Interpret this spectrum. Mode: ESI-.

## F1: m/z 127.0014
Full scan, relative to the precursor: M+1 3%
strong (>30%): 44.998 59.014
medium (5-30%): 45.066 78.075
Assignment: Likely salt cluster ion: C3H4O4Na-. (p = 0.97). RT = 508 s CE 77.

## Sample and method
Instrument: Thermo Orbitrap Exploris 240
Preparation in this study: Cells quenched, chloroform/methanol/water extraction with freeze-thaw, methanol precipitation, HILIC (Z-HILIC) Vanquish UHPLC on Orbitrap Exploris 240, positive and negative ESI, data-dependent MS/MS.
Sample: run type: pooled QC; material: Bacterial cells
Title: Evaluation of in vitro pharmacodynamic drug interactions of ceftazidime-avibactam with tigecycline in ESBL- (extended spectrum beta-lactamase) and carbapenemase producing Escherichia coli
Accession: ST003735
